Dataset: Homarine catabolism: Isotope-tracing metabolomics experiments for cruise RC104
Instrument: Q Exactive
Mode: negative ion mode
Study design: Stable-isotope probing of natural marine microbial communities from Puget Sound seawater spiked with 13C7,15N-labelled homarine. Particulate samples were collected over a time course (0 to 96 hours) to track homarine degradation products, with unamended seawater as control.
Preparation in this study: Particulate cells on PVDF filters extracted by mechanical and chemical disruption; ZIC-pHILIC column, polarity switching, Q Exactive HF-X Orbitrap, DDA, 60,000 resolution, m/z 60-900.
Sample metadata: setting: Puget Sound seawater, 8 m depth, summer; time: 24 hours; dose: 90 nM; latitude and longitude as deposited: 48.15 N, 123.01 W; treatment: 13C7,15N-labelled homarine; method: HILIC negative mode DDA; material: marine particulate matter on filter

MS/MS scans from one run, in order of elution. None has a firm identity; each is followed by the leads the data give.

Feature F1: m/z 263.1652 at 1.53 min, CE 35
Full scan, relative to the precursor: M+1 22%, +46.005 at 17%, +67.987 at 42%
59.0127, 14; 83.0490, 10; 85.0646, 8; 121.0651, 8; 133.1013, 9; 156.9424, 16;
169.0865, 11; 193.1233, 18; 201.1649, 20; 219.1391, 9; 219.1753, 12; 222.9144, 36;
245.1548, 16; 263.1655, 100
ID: Ion formula C16H23O3-; adduct and structure open. This scan alone may not settle the call.

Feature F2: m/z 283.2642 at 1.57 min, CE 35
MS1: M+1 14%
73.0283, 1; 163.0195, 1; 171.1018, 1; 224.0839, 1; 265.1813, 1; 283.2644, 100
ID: Ion formula C18H35O2-; adduct and structure open.

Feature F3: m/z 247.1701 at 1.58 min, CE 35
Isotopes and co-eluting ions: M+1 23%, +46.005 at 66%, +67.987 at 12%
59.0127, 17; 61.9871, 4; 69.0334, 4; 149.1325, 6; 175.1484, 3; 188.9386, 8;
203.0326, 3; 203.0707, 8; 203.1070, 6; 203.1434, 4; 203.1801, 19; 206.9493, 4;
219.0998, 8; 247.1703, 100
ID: Ion formula C16H23O2-; adduct and structure open. This scan alone may not settle the call.

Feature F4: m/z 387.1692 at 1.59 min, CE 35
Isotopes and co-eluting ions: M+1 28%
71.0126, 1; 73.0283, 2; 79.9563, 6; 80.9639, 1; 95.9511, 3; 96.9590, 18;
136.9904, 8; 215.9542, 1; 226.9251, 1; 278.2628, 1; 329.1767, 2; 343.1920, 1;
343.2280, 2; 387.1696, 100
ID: Likely formula C15H32O9S ([M-H]-, ion C15H31O9S-).

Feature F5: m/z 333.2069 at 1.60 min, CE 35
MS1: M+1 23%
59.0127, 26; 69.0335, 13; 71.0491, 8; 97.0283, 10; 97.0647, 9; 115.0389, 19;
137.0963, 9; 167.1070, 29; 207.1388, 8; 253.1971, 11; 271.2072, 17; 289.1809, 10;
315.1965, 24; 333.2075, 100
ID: Ion formula C20H29O4-; adduct and structure open.

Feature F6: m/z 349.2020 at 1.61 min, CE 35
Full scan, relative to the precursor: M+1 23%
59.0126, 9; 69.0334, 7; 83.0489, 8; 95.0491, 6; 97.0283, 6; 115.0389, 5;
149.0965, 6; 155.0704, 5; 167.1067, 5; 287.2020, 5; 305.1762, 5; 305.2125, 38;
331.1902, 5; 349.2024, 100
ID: Likely formula C20H30O5 ([M-H]-, ion C20H29O5-).

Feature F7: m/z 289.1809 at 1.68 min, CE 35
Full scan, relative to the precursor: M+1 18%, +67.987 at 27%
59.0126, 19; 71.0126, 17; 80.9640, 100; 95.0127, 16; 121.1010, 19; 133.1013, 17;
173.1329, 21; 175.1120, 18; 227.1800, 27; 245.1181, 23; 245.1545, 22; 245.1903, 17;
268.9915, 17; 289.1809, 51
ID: Likely formula C18H26O3 ([M-H]-, ion C18H25O3-).

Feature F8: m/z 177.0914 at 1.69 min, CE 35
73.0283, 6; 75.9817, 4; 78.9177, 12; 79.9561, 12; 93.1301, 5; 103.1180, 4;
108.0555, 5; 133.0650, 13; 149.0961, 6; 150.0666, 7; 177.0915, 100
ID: Ion formula probably C11H13O2-. This scan alone may not settle the call. The spectrum may be mixed.

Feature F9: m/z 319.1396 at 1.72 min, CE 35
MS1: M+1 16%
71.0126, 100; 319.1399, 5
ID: Ion formula probably C14H23O8-.

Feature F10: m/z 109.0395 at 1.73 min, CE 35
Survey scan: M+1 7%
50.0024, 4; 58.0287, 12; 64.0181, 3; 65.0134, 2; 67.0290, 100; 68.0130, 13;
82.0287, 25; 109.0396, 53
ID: Neutral losses: HCN to 82.0287, C2H2O to 67.0290.

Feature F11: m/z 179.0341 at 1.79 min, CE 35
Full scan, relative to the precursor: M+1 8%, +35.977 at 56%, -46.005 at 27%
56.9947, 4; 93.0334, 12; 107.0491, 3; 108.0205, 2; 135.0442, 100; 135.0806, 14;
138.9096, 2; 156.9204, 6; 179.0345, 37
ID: Neutral losses: CO2 to 135.0442, C3H2O3 to 93.0334.

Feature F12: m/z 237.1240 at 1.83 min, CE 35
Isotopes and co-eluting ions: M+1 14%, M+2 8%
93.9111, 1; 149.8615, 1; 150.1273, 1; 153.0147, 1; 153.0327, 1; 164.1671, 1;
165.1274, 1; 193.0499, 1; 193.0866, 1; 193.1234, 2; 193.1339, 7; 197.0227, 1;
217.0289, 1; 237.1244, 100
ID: Ion formula C12H17N2O3-; adduct and structure open. This scan alone may not settle the call.

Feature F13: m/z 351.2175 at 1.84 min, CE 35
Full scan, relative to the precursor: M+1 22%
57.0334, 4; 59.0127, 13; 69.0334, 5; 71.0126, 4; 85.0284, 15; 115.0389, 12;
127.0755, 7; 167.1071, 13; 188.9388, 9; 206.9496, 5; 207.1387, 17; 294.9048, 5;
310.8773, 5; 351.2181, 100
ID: Likely formula C20H32O5 ([M-H]-, ion C20H31O5-).

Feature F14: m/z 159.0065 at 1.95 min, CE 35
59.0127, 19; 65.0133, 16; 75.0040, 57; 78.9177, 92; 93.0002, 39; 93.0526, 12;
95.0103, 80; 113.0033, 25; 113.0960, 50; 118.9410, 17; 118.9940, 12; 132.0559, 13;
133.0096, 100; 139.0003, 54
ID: Ion formula probably C7H4NaO3-. This ion alone may not settle the call. Some main peaks are unassigned, so the spectrum may be mixed. The spectrum may be mixed.

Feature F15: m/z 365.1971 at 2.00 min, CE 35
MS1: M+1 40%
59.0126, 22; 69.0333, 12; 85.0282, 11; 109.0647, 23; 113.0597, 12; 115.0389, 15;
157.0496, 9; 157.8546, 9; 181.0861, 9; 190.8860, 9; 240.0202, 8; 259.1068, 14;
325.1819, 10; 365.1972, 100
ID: Ion formula probably C20H29O6-.

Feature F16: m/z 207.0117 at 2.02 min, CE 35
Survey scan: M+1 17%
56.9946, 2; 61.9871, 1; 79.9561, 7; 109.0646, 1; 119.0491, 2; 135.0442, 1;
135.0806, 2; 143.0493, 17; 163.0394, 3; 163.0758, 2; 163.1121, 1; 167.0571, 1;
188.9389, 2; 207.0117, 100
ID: Tentatively 2-Naphthalenesulfonic acid, O=S(=O)(O)c1ccc2ccccc2c1 (C10H8O3S, [M-H]-).

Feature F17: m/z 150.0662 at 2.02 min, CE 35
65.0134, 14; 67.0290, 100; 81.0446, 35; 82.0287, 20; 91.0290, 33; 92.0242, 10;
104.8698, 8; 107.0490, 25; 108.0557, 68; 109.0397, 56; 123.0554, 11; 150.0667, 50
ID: Neutral losses: HCN to 123.0554, C2H2O to 108.0557.

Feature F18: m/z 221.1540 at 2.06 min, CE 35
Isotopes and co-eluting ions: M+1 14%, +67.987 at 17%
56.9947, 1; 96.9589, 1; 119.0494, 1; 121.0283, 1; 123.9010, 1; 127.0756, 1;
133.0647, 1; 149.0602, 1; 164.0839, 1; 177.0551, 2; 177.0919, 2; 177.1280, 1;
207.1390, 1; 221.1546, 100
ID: Ion formula C14H21O2-; adduct and structure open. May be an in-source fragment.

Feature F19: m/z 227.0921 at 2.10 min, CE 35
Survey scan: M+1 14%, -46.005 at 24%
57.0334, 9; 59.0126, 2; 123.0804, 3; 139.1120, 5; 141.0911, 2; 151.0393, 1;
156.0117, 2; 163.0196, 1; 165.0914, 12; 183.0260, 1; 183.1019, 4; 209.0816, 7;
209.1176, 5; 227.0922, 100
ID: Ion formula probably C11H15O5-.

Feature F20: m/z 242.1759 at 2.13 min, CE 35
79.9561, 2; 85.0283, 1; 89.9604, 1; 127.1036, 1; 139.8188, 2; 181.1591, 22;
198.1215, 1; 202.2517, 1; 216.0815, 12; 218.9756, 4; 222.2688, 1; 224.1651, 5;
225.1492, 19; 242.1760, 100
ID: Likely formula C13H25NO3 ([M-H]-, ion C13H24NO3-).

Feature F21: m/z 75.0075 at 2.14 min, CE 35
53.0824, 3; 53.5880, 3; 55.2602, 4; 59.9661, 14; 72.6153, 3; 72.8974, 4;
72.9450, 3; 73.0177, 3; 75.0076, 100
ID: Reads as inorganic or metal-containing ion.

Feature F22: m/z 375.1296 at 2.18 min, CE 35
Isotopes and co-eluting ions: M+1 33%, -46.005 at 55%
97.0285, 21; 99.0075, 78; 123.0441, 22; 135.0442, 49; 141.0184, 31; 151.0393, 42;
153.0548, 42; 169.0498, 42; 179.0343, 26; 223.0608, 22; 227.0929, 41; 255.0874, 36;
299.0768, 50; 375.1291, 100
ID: Ion formula C16H23O10-; adduct and structure open.

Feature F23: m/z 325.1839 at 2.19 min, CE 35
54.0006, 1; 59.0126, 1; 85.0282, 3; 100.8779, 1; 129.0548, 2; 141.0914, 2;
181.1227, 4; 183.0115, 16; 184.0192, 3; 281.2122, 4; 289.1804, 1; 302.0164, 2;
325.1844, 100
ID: Ion formula probably C18H29O3S-.

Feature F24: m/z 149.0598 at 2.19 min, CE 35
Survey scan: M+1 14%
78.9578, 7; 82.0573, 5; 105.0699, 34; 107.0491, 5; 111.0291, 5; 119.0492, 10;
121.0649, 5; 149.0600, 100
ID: Neutral losses: CO to 121.0649, CH2O to 119.0492, C2H2O to 107.0491, CO2 to 105.0699.

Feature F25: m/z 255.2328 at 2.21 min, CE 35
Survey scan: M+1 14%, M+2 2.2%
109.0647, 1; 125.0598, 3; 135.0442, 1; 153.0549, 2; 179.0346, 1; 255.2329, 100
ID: Likely formula C16H32O2 ([M-H]-, ion C16H31O2-).

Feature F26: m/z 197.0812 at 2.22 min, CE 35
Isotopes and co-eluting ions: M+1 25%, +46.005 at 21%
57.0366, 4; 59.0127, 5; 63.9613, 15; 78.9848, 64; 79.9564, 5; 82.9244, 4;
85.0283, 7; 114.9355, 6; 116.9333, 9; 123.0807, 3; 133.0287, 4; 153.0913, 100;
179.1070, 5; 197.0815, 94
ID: Ion formula probably C10H13O4-. This scan alone may not settle the call.

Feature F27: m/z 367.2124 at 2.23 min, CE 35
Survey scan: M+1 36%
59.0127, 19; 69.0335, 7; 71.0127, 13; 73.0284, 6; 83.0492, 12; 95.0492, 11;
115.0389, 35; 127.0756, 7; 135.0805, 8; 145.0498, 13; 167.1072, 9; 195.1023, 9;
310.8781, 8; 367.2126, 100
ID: Likely formula C20H32O6 ([M-H]-, ion C20H31O6-).

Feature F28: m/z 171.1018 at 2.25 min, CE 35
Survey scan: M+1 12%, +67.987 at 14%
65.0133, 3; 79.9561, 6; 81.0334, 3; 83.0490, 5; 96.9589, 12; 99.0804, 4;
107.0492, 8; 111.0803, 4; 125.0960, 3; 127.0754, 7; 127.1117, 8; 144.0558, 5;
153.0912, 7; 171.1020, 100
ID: Ion formula C9H15O3-; adduct and structure open. This scan alone may not settle the call.

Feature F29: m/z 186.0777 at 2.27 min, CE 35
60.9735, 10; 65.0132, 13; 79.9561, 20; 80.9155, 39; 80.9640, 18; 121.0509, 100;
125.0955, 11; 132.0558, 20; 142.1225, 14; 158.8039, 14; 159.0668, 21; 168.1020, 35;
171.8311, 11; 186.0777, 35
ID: Ion formula C9H8N5-; adduct and structure open. This scan alone may not settle the call.
